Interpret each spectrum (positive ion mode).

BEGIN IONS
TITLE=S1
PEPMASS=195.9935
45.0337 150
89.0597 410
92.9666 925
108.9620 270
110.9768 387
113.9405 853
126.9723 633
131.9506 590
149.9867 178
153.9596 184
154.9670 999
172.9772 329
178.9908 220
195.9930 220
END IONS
Likely inorganic or metal-containing ion. (p = 0.80). tR 254 s. Energy setting: 30.

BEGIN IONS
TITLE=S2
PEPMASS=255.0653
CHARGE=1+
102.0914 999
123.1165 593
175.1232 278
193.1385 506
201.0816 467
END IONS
Ion formula C15H11O4+; adduct and structure open. A better scan would help confirm this. Much of the strong signal is not assigned to this ion. tR 250 s. Energy setting: 30.

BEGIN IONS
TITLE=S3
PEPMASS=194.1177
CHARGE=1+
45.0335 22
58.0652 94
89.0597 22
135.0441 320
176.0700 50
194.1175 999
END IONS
Losses from the precursor: C3H9N to 135.0441. Low-mass fragments fit 89.0597 C4H9O2+, 58.0652 C3H8N+, 45.0335 C2H5O+. Formula: undetermined. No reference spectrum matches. tR 251 s. Energy setting: 30.

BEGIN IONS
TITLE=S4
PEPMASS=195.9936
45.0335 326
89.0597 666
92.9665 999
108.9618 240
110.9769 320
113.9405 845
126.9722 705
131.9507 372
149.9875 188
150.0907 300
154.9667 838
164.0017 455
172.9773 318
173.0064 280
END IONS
Likely inorganic or metal-containing ion. (p = 0.80). tR 249 s. Energy setting: 30.

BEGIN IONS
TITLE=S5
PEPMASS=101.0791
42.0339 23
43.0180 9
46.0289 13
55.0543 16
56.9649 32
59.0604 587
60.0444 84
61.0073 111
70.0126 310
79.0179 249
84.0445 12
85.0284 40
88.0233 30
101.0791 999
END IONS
Formula: undetermined. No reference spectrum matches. The spectrum may be mixed. tR 250 s. Energy setting: 30.

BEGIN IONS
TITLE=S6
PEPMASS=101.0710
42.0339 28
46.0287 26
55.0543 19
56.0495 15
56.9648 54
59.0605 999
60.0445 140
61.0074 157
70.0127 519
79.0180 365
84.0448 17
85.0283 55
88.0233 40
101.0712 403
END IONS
Losses from the precursor: C2H2O to 59.0605. Low-mass fragments fit 60.0445 C2H6NO+, 59.0605 C2H7N2+. Formula: undetermined. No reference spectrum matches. The spectrum may be mixed. tR 249 s. Energy setting: 30.

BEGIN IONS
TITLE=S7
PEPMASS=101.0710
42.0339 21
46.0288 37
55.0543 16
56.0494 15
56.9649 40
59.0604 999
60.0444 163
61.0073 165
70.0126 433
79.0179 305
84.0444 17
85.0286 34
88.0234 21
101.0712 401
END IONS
Losses from the precursor: C2H2O to 59.0604. Low-mass fragments fit 60.0444 C2H6NO+, 59.0604 C2H7N2+. Formula: undetermined. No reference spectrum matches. The spectrum may be mixed. tR 253 s. Energy setting: 30.

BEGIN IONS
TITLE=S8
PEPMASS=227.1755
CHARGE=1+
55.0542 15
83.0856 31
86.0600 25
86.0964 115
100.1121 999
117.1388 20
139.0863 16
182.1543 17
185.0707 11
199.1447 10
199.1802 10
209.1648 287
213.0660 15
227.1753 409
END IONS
Tentatively 1,8-diazacyclotetradecane-2,7-dione, O=C1CCCCC(=O)NCCCCCCN1 (C12H22N2O2, [M+H]+). (p = 0.52). tR 250 s. Energy setting: 30.
Peak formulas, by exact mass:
  m/z 86.0964 C5H12N+
  m/z 100.1121 C6H14N+
  m/z 209.1648 C12H21N2O+ loss of H2O
  m/z 227.1753 precursor
Structure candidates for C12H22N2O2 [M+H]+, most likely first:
  1,8-diazacyclotetradecane-2,7-dione, O=C1CCCCC(=O)NCCCCCCN1 52%
  other 48%

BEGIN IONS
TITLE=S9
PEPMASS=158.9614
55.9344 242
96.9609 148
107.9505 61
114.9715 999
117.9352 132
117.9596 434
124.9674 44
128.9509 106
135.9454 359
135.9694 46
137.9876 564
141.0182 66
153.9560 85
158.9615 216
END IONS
Likely inorganic or metal-containing ion. (p = 0.80). tR 248 s. Energy setting: 30.

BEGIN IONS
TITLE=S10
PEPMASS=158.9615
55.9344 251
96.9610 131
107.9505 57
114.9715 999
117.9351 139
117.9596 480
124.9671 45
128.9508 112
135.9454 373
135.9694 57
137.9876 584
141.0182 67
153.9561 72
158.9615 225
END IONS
Likely inorganic or metal-containing ion. (p = 0.80). tR 252 s. Energy setting: 30.

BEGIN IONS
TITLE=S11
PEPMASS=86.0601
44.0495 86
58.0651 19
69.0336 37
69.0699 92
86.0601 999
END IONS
Ion C4H8NO+, likely [M+H]+ of C4H7NO; structure open. (p = 0.98) The spectrum may be mixed. tR 250 s. Energy setting: 30.
Peak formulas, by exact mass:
  m/z 44.0495 C2H6N+ loss of C2H2O
  m/z 58.0651 C3H8N+ loss of CO
  m/z 69.0336 C4H5O+ loss of NH3
  m/z 86.0601 precursor

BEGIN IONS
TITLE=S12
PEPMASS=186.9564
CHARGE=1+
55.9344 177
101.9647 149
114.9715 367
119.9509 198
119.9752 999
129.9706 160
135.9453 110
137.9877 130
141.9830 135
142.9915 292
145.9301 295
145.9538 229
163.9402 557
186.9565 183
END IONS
Likely inorganic or metal-containing ion. (p = 0.80). tR 250 s. Energy setting: 30.

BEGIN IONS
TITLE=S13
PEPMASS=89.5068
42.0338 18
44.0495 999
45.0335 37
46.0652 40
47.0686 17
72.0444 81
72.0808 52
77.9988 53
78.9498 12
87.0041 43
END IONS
Formula: undetermined. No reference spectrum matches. The spectrum may be mixed. tR 252 s. Energy setting: 30.

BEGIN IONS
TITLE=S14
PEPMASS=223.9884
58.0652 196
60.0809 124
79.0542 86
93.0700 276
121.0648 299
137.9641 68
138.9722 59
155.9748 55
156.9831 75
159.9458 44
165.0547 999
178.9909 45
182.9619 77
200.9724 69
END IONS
Formula: undetermined. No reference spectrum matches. The spectrum may be mixed. tR 252 s. Energy setting: 30.

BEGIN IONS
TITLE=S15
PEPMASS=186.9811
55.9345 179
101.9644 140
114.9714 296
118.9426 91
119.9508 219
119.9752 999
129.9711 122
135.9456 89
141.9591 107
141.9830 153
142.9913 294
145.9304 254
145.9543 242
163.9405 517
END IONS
Likely inorganic or metal-containing ion. (p = 0.80) The spectrum may be mixed. tR 251 s. Energy setting: 30.

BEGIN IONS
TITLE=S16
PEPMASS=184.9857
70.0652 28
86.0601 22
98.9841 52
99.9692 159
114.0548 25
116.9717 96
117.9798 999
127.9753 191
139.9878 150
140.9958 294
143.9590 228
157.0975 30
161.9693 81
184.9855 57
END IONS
Likely inorganic or metal-containing ion. (p = 0.80). tR 250 s. Energy setting: 30.

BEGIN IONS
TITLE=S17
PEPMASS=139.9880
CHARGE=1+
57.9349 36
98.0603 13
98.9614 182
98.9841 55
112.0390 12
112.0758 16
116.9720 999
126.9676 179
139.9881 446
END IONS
Likely inorganic or metal-containing ion. (p = 0.80). tR 250 s. Energy setting: 30.

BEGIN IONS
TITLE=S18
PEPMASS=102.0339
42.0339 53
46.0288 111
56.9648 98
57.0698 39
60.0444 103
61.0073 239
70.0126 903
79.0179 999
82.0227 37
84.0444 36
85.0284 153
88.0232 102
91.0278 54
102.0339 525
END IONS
Formula: undetermined. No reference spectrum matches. tR 249 s. Energy setting: 30.

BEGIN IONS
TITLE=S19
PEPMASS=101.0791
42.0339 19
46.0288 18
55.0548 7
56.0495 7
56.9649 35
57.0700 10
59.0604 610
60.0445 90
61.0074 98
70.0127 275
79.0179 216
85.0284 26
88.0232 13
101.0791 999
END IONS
Formula: undetermined. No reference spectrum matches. The spectrum may be mixed. tR 254 s. Energy setting: 30.

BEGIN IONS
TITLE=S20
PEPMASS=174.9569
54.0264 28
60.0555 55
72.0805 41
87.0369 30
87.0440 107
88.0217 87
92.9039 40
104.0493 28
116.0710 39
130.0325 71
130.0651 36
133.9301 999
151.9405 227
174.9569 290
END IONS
Likely inorganic or metal-containing ion. (p = 0.80). tR 253 s. Energy setting: 30.

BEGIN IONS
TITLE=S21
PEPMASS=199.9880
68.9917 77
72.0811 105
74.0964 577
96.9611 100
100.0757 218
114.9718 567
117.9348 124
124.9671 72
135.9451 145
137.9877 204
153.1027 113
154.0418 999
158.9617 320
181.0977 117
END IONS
Formula: undetermined. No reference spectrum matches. tR 253 s. Energy setting: 30.

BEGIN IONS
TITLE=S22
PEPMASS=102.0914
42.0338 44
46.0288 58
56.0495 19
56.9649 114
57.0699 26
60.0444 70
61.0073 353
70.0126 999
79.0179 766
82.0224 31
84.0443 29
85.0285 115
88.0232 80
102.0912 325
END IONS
Tentative composition C5H12NO+. Much of the strong signal is not assigned to this ion. The spectrum may be mixed. tR 251 s. Energy setting: 30.

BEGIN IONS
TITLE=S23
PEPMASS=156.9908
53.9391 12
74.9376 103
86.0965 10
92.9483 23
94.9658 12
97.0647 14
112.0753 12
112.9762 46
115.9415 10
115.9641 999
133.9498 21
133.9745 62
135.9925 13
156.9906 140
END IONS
Likely inorganic or metal-containing ion. (p = 0.80). tR 252 s. Energy setting: 30.

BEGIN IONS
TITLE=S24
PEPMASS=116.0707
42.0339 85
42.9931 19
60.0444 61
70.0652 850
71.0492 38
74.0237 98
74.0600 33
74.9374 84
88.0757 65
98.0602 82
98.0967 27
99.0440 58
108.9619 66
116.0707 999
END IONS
[M+H]+ of C5H9NO2; probably Proline, O=C(O)C1CCCN1 or a near isomer. Class: Carboxylic acids and derivatives. (p = 0.76). tR 248 s. Energy setting: 30.
Peak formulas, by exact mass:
  m/z 42.0339 C2H4N+ loss of C3H6O2
  m/z 60.0444 C2H6NO+ loss of C3H4O
  m/z 70.0652 C4H8N+ loss of CH2O2
  m/z 71.0492 C4H7O+ loss of CH3NO
  m/z 74.0237 C2H4NO2+ loss of C3H6
  m/z 88.0757 C4H10NO+ loss of CO
  m/z 98.0602 C5H8NO+ loss of H2O
  m/z 99.0440 C5H7O2+ loss of NH3
  m/z 116.0707 precursor
Structure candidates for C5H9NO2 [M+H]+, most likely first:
  Proline, O=C(O)C1CCCN1 38%
  2-(prop-1-enylamino)acetic acid, CC=CNCC(=O)O 3%
  other 59%

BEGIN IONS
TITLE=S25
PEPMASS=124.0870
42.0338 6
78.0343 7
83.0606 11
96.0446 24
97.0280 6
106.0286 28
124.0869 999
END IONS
Tentative composition C6H10N3+. A better scan would help confirm this. tR 251 s. Energy setting: 30.

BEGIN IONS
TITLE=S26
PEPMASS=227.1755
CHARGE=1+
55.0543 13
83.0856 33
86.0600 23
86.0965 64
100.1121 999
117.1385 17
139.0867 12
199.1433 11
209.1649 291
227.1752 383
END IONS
Tentatively 1,8-diazacyclotetradecane-2,7-dione, O=C1CCCCC(=O)NCCCCCCN1 (C12H22N2O2, [M+H]+). (p = 0.53). tR 254 s. Energy setting: 30.
Peak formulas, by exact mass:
  m/z 86.0965 C5H12N+
  m/z 100.1121 C6H14N+
  m/z 209.1649 C12H21N2O+ loss of H2O
  m/z 227.1752 precursor
Structure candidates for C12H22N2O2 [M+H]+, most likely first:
  1,8-diazacyclotetradecane-2,7-dione, O=C1CCCCC(=O)NCCCCCCN1 53%
  other 47%

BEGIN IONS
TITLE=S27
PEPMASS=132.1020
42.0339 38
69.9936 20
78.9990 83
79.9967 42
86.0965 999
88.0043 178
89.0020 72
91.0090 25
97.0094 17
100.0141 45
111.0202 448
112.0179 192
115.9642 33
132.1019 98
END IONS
Ion C6H14NO2+, likely [M+H]+ of C6H13NO2; structure open. Class: Carboxylic acids and derivatives. A better scan would help confirm this. (p = 0.93). tR 251 s. Energy setting: 30.
Peak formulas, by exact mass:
  m/z 86.0965 C5H12N+ loss of CH2O2
  m/z 132.1019 precursor
Structure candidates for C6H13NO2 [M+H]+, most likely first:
  Leucine, CC(C)CC(N)C(=O)O 12%
  Isoleucine, CCC(C)C(N)C(=O)O 6%
  Norleucine, CCCCC(N)C(=O)O 4%
  other 78%

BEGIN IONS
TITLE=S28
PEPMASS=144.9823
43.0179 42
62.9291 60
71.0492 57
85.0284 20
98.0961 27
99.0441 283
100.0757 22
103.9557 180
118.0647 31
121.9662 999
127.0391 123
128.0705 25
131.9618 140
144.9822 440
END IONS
Likely inorganic or metal-containing ion. (p = 0.80). tR 251 s. Energy setting: 30.

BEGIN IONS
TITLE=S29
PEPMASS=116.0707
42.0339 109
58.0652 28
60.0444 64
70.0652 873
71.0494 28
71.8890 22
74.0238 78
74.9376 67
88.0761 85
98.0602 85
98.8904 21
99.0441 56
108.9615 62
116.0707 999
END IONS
[M+H]+ of C5H9NO2; probably Proline, O=C(O)C1CCCN1 or a near isomer. Class: Carboxylic acids and derivatives. (p = 0.76) The spectrum may be mixed. tR 252 s. Energy setting: 30.
Peak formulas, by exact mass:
  m/z 42.0339 C2H4N+ loss of C3H6O2
  m/z 60.0444 C2H6NO+ loss of C3H4O
  m/z 70.0652 C4H8N+ loss of CH2O2
  m/z 74.0238 C2H4NO2+ loss of C3H6
  m/z 88.0761 C4H10NO+ loss of CO
  m/z 98.0602 C5H8NO+ loss of H2O
  m/z 99.0441 C5H7O2+ loss of NH3
  m/z 116.0707 precursor
Structure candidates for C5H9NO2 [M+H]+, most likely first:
  Proline, O=C(O)C1CCCN1 38%
  2-(prop-1-enylamino)acetic acid, CC=CNCC(=O)O 3%
  other 59%

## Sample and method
Source: Lacticaseibacillus casei
MS platform: Thermo Orbitrap Exploris 120
This injection: dose: 1.5 mM; material: bacterial cells; medium: MRS; treatment: hydrogen peroxide oxidative stress; time: 2 hours; genotype: wild type; method: positive ion mode, reversed phase
Title: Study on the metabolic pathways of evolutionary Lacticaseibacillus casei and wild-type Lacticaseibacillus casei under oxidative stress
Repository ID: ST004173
